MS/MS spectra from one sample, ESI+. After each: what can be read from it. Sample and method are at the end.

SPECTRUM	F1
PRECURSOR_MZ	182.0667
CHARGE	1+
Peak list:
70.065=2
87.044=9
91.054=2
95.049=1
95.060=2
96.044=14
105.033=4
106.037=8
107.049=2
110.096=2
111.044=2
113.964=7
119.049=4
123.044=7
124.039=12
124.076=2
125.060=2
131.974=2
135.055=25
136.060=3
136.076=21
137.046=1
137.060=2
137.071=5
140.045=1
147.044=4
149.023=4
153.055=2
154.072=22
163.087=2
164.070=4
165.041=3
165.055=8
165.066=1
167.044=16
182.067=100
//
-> Tentative composition C6H8N5O2+. The call may need more than this one scan. tR 32 s.

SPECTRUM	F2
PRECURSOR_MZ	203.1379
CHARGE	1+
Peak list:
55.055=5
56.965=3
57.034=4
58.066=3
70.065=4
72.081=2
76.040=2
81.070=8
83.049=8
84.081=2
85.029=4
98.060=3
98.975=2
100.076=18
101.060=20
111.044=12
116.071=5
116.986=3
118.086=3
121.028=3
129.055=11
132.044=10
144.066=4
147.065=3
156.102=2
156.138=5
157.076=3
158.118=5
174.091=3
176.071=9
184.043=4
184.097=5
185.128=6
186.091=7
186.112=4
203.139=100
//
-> Tentative composition C9H19N2O3+. The call may need more than this one scan. tR 41 s.
Peak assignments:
  203.139 C9H19N2O3+ precursor
  186.112 C9H16NO3+
  185.128 C9H17N2O2+
  158.118 C8H16NO2+
  156.102 C8H14NO2+
  144.066 C6H10NO3+
  129.055 C6H9O3+
  118.086 C5H12NO2+
  116.071 C5H10NO2+
  111.044 C6H7O2+
  101.060 C5H9O2+
  100.076 C5H10NO+
  98.060 C5H8NO+
  85.029 C4H5O2+
  84.081 C5H10N+
  83.049 C5H7O+
  81.070 C6H9+
  76.040 C2H6NO2+
  72.081 C4H10N+
  70.065 C4H8N+
  58.066 C3H8N+
  57.034 C3H5O+
  55.055 C4H7+

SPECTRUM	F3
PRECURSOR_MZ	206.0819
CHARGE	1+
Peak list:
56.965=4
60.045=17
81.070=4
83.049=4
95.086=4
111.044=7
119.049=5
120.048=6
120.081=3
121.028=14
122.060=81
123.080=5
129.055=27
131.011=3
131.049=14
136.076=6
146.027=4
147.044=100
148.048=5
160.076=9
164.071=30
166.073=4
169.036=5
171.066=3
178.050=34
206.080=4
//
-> Tentative composition C11H12NO3+. A better scan would help confirm this. tR 41 s.
Peak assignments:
  206.080 C11H12NO3+ precursor
  178.050 C9H8NO3+
  164.071 C9H10NO2+
  160.076 C10H10NO+
  147.044 C9H7O2+
  136.076 C8H10NO+
  131.049 C9H7O+
  129.055 C6H9O3+
  123.080 C8H11O+
  122.060 C7H8NO+
  121.028 C7H5O2+
  119.049 C8H7O+
  111.044 C6H7O2+
  83.049 C5H7O+
  60.045 C2H6NO+

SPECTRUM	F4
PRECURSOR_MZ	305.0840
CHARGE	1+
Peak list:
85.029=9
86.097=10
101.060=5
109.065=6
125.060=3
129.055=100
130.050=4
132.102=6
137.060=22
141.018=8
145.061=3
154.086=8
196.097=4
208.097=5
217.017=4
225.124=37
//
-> By mass alone: 154.086 C8H12NO2+, 109.065 C7H9O+, 86.097 C5H12N+, 85.029 C4H5O2+. tR 42 s.

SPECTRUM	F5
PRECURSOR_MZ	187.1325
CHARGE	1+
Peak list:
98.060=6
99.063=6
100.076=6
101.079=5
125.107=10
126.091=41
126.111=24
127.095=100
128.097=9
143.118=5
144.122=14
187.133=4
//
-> By mass alone: 126.091 C7H12NO+, 125.107 C7H13N2+. tR 43 s.

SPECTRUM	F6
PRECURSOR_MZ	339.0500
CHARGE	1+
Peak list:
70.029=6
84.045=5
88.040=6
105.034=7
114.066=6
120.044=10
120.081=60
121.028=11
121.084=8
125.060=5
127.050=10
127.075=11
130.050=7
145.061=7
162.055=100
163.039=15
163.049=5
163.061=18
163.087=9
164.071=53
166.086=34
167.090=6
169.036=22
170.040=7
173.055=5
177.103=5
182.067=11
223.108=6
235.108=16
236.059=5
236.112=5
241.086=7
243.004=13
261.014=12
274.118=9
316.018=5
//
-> By mass alone: 173.055 C6H9N2O4+, 145.061 C5H9N2O3+, 130.050 C5H8NO3+, 127.075 C7H11O2+, 127.050 C5H7N2O2+, 125.060 C7H9O2+, 120.081 C8H10N+, 88.040 C3H6NO2+, 84.045 C4H6NO+, 70.029 C3H4NO+. Often a marker: 120.081 (phenylalanine immonium); isomers are possible. tR 44 s.

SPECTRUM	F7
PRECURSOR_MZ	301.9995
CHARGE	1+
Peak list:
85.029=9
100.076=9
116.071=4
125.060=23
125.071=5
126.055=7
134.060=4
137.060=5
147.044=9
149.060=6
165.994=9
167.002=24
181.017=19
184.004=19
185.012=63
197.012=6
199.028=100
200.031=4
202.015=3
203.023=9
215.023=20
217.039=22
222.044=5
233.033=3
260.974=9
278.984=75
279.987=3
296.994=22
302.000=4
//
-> By mass alone: 85.029 C4H5O2+. tR 46 s.

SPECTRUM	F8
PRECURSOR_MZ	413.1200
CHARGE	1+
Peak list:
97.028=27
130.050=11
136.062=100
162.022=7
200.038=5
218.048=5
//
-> By mass alone: 130.050 C5H8NO3+, 97.028 C5H5O2+. tR 46 s.

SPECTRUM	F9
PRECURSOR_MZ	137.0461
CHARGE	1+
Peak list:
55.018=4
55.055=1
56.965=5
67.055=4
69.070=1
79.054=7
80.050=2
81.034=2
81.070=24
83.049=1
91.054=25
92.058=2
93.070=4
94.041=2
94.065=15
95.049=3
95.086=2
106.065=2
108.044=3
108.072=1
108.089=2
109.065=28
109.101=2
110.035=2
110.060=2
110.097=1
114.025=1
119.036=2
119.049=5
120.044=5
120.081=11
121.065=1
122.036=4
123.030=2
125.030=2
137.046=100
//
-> Ion C5H5N4O+, likely [M+H]+ of C5H4N4O; structure open. tR 47 s.

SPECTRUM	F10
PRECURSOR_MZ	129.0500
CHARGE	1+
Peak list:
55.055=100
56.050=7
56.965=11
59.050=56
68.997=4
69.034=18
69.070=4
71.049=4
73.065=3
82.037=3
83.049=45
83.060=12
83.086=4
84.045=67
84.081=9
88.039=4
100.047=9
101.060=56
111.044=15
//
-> By mass alone: 83.060 C4H7N2+, 56.050 C3H6N+, 55.055 C4H7+. tR 48 s.

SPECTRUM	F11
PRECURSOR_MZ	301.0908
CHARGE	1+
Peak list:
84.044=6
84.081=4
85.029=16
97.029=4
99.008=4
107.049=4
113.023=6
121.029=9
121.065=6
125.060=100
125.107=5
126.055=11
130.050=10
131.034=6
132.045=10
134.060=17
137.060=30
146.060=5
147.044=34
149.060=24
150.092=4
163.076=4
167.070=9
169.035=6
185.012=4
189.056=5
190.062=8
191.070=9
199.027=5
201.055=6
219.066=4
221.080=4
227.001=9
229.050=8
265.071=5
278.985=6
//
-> Tentative composition C13H17O8+. tR 49 s.
Ranked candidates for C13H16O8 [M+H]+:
  0.15 COc1ccc(OC2OC(C(=O)O)C(O)C(O)C2O)cc1
  0.03 COc1ccccc1OC1OC(C(=O)O)C(O)C(O)C1O
  0.82 other
Peak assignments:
  265.071 C13H13O6+
  229.050 C13H9O4+
  221.080 C12H13O4+
  219.066 C12H11O4+
  201.055 C12H9O3+
  191.070 C11H11O3+
  169.035 C4H9O7+
  167.070 C9H11O3+
  163.076 C10H11O2+
  149.060 C9H9O2+
  147.044 C9H7O2+
  137.060 C8H9O2+
  131.034 C5H7O4+
  125.060 C7H9O2+
  121.065 C8H9O+
  121.029 C7H5O2+
  113.023 C5H5O3+
  97.029 C5H5O2+
  85.029 C4H5O2+

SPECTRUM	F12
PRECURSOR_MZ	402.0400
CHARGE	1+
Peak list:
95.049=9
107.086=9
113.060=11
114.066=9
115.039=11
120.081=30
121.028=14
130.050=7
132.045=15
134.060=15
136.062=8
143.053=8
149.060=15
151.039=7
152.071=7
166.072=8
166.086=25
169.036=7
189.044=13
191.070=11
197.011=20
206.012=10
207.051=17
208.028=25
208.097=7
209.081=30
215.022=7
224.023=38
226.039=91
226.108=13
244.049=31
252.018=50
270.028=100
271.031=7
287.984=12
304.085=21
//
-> By mass alone: 152.071 C8H10NO2+, 130.050 C5H8NO3+, 120.081 C8H10N+, 115.039 C5H7O3+, 114.066 C4H8N3O+, 113.060 C6H9O2+, 107.086 C8H11+, 95.049 C6H7O+. Often a marker: 120.081 (phenylalanine immonium); isomers are possible. tR 50 s.

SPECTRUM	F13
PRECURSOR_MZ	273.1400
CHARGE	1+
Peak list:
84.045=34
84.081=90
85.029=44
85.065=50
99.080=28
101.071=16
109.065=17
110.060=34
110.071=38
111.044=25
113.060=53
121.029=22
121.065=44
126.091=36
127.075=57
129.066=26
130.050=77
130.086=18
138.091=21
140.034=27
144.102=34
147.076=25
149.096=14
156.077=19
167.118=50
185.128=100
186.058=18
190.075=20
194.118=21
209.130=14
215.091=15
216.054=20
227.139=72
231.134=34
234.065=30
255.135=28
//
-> By mass alone: 167.118 C9H15N2O+, 147.076 C5H11N2O3+, 144.102 C7H14NO2+, 138.091 C8H12NO+, 126.091 C7H12NO+, 110.060 C6H8NO+, 101.071 C4H9N2O+, 84.081 C5H10N+, 84.045 C4H6NO+. Often a marker: 84.081 (lysine or pipecolate immonium), 84.045 (glutamate or glutamine fragment); isomers are possible. tR 51 s.

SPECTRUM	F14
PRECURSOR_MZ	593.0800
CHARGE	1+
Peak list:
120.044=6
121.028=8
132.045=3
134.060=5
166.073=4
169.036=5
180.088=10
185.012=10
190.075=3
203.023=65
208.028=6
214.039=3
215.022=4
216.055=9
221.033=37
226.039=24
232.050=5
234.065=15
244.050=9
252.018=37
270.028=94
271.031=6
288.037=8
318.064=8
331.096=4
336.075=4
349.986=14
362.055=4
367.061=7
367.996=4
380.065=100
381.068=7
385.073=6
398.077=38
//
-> Tentative formulas, best first: C17H27N2O17P2+ (100% of fragment height). tR 55 s.

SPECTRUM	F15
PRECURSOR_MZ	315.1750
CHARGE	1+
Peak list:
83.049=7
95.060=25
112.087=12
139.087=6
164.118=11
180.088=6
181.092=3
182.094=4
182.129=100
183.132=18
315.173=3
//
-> By mass alone: 112.087 C5H10N3+, 95.060 C5H7N2+, 83.049 C5H7O+. tR 58 s.

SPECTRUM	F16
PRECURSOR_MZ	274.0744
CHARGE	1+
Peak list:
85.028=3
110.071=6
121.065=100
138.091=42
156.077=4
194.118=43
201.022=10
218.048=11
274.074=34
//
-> Tentative formulas, best first: C11H16NO5S+ (81% of fragment height). The first would be C11H15NO5S as [M+H]+. Under C11H16NO5S+: assigned ions: 218.048 C8H12NO4S+, 201.022 C8H9O4S+, 194.118 C11H16NO2+, 138.091 C8H12NO+, 121.065 C8H9O+. Mass differences fit SO3 to 194.118. tR 59 s.

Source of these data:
Source: Homo sapiens
Mass spectrometer: Q Exactive
Clinical group: healthy
Material: urine
Extract: methanol
Method: C18 positive ESI, Q Exactive
Project: Amerindians UrbanizationGradient
MassIVE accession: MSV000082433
